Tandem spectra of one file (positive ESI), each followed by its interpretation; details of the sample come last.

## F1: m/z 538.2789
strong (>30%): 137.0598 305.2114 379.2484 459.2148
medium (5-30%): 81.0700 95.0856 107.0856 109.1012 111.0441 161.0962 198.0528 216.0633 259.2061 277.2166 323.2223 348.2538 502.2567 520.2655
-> By mass alone: 137.0598 C8H9O2+, 111.0441 C6H7O2+, 109.1012 C8H13+, 107.0856 C8H11+, 95.0856 C7H11+, 81.0700 C6H9+. Formula candidates: C24H45NO10P+ (96% of fragment height). Retention time: 7.8 min.

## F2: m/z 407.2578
strong (>30%): 407.2570 [C27H35O3+ (precursor)]
medium (5-30%): 81.0700 [C6H9+] 93.0699 [C7H9+] 95.0492 [C6H7O+] 105.0699 [C8H9+] 107.0855 [C8H11+] 119.0856 [C9H11+] 121.1012 131.0856 [C10H11+] 133.1011 [C10H13+] 143.0856 [C11H11+] 145.1012 [C11H13+] 151.0753 [C9H11O2+] 157.1012 [C12H13+] 159.1170 [C12H15+] 165.0912 [C10H13O2+] 171.1169 [C13H15+] 199.1117 [C14H15O+]
-> Tentative composition C27H35O3+. Retention time: 8.0 min.

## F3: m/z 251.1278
strong (>30%): 191.1067 [C12H15O2+ (C2H4O2 lost)] 233.1174 [C14H17O3+ (H2O lost)] 233.1539 251.1279 [C14H19O4+ (precursor)]
medium (5-30%): 81.0700 [C6H9+] 95.0856 [C7H11+] 107.0856 [C8H11+] 109.1012 [C8H13+] 133.1012 [C10H13+] 135.0804 [C9H11O+] 145.1012 [C11H13+] 149.0963 [C10H13O+] 159.1171 [C12H15+ (C2H4O4 lost)] 173.0963 [C12H13O+ (C2H6O3 lost)] 173.1326 [C13H17+ (CH2O4 lost)] 195.1017 [C11H15O3+ (C3H4O lost)] 205.1224 [C13H17O2+ (CH2O2 lost)] 215.1431
-> C14H19O4+; most likely C14H18O4 as [M+H]+. No structure assigned. Retention time: 8.0 min.

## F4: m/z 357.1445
strong (>30%): 188.0343 [C10H6NO3+] 325.1183 [C18H17N2O4+ (CH4O lost)]
medium (5-30%): 150.0913 [C9H12NO+] 206.0449 [C10H8NO4+] 297.1227 [C17H17N2O3+ (C2H4O2 lost)]
weak (<5%): 81.0700 93.0700 95.0856 [C7H11+] 105.0700 107.0856 [C8H11+] 109.1012 119.0856 133.1013 137.0961 [C9H13O+] 145.1014 220.0605 339.1957 343.1286
-> Tentative composition C19H21N2O5+. Retention time: 8.4 min.

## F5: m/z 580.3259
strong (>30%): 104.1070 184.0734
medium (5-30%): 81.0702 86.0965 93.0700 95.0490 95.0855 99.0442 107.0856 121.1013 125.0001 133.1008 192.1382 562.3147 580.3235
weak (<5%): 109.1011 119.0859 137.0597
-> Neutral losses: H2O to 562.3147. By mass alone: 133.1008 C10H13+, 107.0856 C8H11+, 104.1070 C5H14NO+, 99.0442 C5H7O2+, 95.0855 C7H11+, 95.0490 C6H7O+, 93.0700 C7H9+, 86.0965 C5H12N+, 81.0702 C6H9+. Formula candidates: C27H51NO10P+ (100% of fragment height). Retention time: 7.9 min.

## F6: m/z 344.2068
strong (>30%): 179.1067 [C11H15O2+] 207.1017
medium (5-30%): 119.0856 [C9H11+] 137.0962 [C9H13O+] 151.0391 [C8H7O3+] 169.0496 [C8H9O4+] 209.1537 [C13H21O2+] 225.1123 [C12H17O4+]
weak (<5%): 95.0492 95.0856 107.0856 109.1013 133.1012 151.1118 [C10H15O+] 161.0963 211.1484 291.1596 309.1707
-> Tentative composition C17H30NO6+. This ion alone may not settle the call. Retention time: 8.1 min.

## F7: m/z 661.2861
strong (>30%): 150.0914 [C9H12NO+] 446.1714 [C25H24N3O5+] 474.1661 [C26H24N3O6+] 506.1923 [C27H28N3O7+] 611.2506 [C34H35N4O7+ (CH6O2 lost)]
medium (5-30%): 122.0966 [C8H12N+] 323.1033 [C18H15N2O4+] 400.1664 [C24H22N3O3+] 416.1599 [C24H22N3O4+] 418.1760 [C24H24N3O4+] 428.1602 [C25H22N3O4+] 430.1781 [C27H26O5+•] 434.1711 [C24H24N3O5+] 444.1542 [C22H24N2O8+•] 456.1559 [C26H22N3O5+] 462.1659 [C25H24N3O6+] 524.2020 [C27H30N3O8+] 583.2557 [C33H35N4O6+ (C2H6O3 lost)]
-> C35H41N4O9+; most likely C35H40N4O9 as [M+H]+. No structure assigned. Class: Tetrapyrroles and derivatives. Retention time: 8.0 min.

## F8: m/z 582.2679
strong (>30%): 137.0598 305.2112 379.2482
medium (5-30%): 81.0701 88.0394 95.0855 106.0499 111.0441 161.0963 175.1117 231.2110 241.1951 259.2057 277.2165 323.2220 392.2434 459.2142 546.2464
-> Formula candidates: C25H45NO12P+ (100% of fragment height); C30H41NNaO9+ (100% of fragment height). If right, neutral C25H44NO12P, [M+H]+. Assuming C25H45NO12P+: assigned ions: 546.2464 C25H41NO10P+, 459.2142 C22H36O8P+, 392.2434 C22H34NO5+, 379.2482 C22H35O5+, 323.2220 C19H31O4+, 305.2112 C19H29O3+, 277.2165 C18H29O2+, 259.2057 C18H27O+, 241.1951 C18H25+, 231.2110 C17H27+, 175.1117 C12H15O+, 161.0963 C11H13O+, 137.0598 C8H9O2+, 111.0441 C6H7O2+, 106.0499 C3H8NO3+, 95.0855 C7H11+, 88.0394 C3H6NO2+, 81.0701 C6H9+. Retention time: 7.8 min.

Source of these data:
Source given for the study: environmental samples
MS platform: Q Exactive
Study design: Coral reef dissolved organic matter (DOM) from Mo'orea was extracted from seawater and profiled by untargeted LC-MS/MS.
Setting: coral reef, Mo'orea
Material: seawater DOM (PPL extract)
Method: Q Exactive LC-MS/MS, PPL extract
Dataset: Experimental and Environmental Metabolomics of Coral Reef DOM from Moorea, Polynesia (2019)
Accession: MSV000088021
